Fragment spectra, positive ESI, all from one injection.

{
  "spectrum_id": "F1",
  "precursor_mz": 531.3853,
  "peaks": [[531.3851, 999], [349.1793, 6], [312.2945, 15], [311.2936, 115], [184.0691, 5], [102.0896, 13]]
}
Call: Best ion formula, uncertain: C27H56NaO8+. Another ion of the same compound would help confirm this. (p = 0.73). Retention time: 7.5 min.
Peaks: m/z 311.2936 C20H39O2+ | m/z 531.3851 precursor

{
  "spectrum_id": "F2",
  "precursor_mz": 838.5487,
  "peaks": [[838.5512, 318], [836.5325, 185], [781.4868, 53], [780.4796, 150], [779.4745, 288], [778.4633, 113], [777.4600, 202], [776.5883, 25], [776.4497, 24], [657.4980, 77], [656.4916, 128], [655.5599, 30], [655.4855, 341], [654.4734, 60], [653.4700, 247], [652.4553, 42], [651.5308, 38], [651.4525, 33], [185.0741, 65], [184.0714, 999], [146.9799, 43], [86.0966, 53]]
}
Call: Precursor loses C3H9N to 779.4745. Fragments with one fitting formula: 86.0966 C5H12N+. Retention time: 8.5 min.

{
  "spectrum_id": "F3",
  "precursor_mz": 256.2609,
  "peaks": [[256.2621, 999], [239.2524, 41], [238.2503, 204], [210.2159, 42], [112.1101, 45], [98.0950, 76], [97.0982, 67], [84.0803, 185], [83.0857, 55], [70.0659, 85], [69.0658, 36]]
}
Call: Precursor loses H2O to 238.2503. Retention time: 8.6 min.

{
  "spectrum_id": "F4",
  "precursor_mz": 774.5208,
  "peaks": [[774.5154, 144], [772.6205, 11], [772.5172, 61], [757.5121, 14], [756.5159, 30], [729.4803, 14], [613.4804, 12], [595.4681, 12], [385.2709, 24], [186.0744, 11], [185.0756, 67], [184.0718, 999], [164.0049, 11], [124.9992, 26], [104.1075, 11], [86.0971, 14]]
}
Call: Best ion formula, uncertain: C41H77NO10P+. (p = 0.59). Retention time: 8.2 min.

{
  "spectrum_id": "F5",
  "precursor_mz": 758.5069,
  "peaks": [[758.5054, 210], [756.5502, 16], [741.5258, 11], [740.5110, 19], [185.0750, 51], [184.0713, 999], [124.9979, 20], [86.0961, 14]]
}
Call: Best ion formula, uncertain: C44H73NO7P+. A better scan would help confirm this. Retention time: 8.5 min.

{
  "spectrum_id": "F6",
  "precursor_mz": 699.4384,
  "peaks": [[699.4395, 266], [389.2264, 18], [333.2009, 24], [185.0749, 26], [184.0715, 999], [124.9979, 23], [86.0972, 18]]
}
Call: Not annotated. Retention time: 8.3 min.

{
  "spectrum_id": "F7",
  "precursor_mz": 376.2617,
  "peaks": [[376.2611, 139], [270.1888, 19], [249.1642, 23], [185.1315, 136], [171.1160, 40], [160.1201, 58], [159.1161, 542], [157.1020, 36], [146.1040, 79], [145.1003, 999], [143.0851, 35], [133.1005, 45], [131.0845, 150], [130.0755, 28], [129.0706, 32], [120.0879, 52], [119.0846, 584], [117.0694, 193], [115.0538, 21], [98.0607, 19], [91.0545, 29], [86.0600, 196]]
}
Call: Best ion formula, uncertain: C26H34NO+. (p = 0.58). Retention time: 7.5 min.
Peaks: m/z 86.0600 C4H8NO+ | m/z 117.0694 C9H9+ | m/z 119.0846 C9H11+ | m/z 131.0845 C10H11+ | m/z 133.1005 C10H13+ | m/z 145.1003 C11H13+ | m/z 159.1161 C12H15+ | m/z 185.1315 C14H17+ | m/z 376.2611 precursor

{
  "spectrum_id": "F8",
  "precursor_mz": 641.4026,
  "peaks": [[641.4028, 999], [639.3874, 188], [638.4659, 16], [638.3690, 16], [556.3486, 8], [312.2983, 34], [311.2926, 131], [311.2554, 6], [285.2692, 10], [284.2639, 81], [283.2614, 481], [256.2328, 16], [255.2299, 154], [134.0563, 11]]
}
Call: Best ion formula, uncertain: C36H58NaO8+. A better scan would help confirm this. (p = 0.74). Retention time: 8.3 min.
Peaks: m/z 255.2299 C16H31O2+ | m/z 283.2614 C18H35O2+ | m/z 311.2926 C20H39O2+ | m/z 641.4028 precursor

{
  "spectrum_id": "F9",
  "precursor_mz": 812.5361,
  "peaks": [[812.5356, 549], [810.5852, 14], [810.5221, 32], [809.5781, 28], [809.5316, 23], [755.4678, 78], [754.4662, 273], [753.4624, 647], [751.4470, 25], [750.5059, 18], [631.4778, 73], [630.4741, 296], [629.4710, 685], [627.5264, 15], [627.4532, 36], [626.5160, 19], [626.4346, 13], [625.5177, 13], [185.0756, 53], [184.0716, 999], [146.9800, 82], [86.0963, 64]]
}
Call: Best ion formula, uncertain: C42H80NNaO10P+. Class: Glycerophospholipids. (p = 0.62). Retention time: 8.4 min.
Peaks: m/z 86.0963 C5H12N+ | m/z 753.4624 C39H71NaO10P+ | m/z 812.5356 precursor

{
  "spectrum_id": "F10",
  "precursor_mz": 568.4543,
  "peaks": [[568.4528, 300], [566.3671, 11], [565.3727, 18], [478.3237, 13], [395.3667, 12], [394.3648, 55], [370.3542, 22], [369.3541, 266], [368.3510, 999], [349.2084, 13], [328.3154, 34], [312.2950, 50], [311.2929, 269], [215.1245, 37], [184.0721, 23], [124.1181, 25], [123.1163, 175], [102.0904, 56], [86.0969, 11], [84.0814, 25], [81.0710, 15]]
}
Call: Likely formula C33H61NO6 ([M+H]+, ion C33H62NO6+). (p = 0.85). Retention time: 7.9 min.
Structure candidates for C33H61NO6 [M+H]+, most likely first: CCCCCCCCCCCCCCCCCC(=O)OCCN1C(C)(C)CC(OC(=O)CCC(=O)O)CC1(C)C (in silico), p=0.21 | none of these, p=0.79
Peaks: m/z 102.0904 C5H12NO+ | m/z 123.1163 C9H15+ | m/z 311.2929 C20H39O2+ | m/z 368.3510 C23H46NO2+ | m/z 568.4528 precursor

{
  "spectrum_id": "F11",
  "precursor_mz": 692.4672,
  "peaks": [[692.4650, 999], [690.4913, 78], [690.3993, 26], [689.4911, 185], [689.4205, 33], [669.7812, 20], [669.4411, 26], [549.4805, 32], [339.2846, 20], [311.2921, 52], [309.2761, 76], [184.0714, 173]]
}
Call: Best ion formula, uncertain: C39H67NO7P+. A better scan would help confirm this. Retention time: 8.7 min.

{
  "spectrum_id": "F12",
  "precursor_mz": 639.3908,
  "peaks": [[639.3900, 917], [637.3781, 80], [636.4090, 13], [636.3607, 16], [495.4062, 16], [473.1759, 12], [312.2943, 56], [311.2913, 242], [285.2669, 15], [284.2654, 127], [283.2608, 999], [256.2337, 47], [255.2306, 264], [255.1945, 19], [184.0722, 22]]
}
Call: Best ion formula, uncertain: C36H56NaO8+. A better scan would help confirm this. Retention time: 8.1 min.

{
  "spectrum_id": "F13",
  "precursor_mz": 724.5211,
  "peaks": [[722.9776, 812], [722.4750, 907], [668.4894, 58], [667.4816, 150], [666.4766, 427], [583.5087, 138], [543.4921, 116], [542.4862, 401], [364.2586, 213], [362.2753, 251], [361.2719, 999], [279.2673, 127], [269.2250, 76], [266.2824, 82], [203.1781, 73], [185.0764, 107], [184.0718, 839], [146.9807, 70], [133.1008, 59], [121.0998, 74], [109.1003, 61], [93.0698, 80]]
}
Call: Composition C41H75NO7P+; not identified further. Retention time: 8.1 min.

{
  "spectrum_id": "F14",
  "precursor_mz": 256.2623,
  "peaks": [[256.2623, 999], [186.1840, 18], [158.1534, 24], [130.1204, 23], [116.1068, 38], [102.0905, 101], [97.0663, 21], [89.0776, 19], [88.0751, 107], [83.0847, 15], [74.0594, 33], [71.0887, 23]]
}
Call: Likely Palmitamide, CCCCCCCCCCCCCCCC(N)=O or a close isomer (C16H33NO, [M+H]+). Class: Fatty Acyls. (p = 0.74). Retention time: 7.7 min.
Structure candidates for C16H33NO [M+H]+, most likely first: Palmitamide, CCCCCCCCCCCCCCCC(N)=O, p=0.74 | none of these, p=0.26
Peaks: m/z 74.0594 C3H8NO+ | m/z 83.0847 C6H11+ | m/z 88.0751 C4H10NO+ | m/z 102.0905 C5H12NO+ | m/z 116.1068 C6H14NO+ | m/z 158.1534 C9H20NO+ | m/z 186.1840 C11H24NO+ | m/z 256.2623 precursor

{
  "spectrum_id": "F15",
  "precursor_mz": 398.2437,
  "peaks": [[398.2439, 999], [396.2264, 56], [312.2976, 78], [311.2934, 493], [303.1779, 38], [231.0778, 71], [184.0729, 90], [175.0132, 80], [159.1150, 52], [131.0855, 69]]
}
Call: Best ion formula, uncertain: C26H33NNaO+. Another ion of the same compound would help confirm this. Retention time: 7.6 min.

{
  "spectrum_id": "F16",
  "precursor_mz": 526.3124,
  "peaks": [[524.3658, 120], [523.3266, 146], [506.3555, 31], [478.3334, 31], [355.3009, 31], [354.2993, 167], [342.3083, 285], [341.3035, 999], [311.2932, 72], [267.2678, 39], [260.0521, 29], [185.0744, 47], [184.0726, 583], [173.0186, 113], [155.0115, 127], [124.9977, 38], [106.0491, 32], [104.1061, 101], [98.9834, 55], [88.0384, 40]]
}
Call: A weak lead: LPS 18:0, C24H48NO9P, [M+H]+. (p = 0.57). Retention time: 7.4 min.
Peaks: m/z 88.0384 C3H6NO2+ | m/z 98.9834 H4O4P+ | m/z 104.1061 C5H14NO+ | m/z 311.2932 C20H39O2+ | m/z 341.3035 C21H41O3+ | m/z 354.2993 C21H40NO3+

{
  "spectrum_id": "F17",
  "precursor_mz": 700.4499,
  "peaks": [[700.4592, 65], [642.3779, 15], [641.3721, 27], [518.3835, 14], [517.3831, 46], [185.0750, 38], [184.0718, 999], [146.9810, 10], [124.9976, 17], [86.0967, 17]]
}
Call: Composition C35H68NNaO9P+; not identified further. A better scan would help confirm this. (p = 0.91). Retention time: 8.0 min.

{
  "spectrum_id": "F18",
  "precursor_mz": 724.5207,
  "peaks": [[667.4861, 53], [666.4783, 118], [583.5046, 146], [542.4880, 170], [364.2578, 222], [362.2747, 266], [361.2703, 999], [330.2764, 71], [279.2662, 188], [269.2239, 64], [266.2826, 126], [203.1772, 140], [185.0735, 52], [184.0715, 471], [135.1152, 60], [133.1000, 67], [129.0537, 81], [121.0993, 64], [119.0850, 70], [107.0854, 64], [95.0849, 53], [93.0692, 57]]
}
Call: Precursor loses C2H8NO4P to 583.5046. Fragments with one fitting formula: 119.0850 C9H11+, 107.0854 C8H11+, 95.0849 C7H11+, 93.0692 C7H9+. Retention time: 8.7 min.

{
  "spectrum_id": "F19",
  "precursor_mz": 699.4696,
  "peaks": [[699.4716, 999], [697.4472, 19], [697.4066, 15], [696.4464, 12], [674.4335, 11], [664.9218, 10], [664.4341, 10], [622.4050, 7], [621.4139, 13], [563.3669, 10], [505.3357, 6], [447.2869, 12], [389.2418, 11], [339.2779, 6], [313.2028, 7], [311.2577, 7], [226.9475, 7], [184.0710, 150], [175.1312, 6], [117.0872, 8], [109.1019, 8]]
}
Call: Best ion formula, uncertain: C37H68N2O8P+. A better scan would help confirm this. Retention time: 8.9 min.

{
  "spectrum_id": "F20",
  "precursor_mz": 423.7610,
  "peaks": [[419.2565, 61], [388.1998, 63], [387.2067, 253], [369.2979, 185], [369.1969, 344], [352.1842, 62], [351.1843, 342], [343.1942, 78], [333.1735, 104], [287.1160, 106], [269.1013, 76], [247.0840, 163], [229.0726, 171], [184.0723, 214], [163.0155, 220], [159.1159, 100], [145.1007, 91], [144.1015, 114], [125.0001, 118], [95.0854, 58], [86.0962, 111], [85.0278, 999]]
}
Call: Fragments with one fitting formula: 159.1159 C12H15+, 145.1007 C11H13+, 95.0854 C7H11+, 86.0962 C5H12N+, 85.0278 C4H5O2+. Retention time: 7.4 min.

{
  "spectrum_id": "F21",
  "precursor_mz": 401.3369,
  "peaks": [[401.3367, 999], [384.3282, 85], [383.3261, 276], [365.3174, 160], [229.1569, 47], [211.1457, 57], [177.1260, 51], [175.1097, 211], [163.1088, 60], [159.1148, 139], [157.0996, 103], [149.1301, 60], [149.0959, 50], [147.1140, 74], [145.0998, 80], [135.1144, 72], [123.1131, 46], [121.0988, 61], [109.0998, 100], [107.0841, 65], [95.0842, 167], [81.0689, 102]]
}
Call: Best ion formula, uncertain: C22H45N2O4+. This spectrum alone may not be enough to confirm it. Retention time: 8.8 min.

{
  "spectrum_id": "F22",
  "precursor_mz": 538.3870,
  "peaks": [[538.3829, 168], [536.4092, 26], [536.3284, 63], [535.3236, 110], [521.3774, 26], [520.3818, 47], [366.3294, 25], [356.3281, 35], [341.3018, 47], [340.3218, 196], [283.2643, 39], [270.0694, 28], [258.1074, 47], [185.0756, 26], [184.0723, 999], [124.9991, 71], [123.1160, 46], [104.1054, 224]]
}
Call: Likely the lipid LPC 19:0 (C27H56NO7P, [M+H]+). A better scan would help confirm this. (p = 0.78). Retention time: 7.4 min.
Peaks: m/z 123.1160 C9H15+ | m/z 124.9991 C2H6O4P+ | m/z 340.3218 C21H42NO2+ | m/z 538.3829 precursor

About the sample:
Organism: Mus musculus
MS platform: impact
Preparation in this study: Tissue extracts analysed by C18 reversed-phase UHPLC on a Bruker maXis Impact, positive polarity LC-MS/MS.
Treatment: Trichomonas colonization
Method: C18 RP-UHPLC positive maXis Impact
Material: uterus
Tags: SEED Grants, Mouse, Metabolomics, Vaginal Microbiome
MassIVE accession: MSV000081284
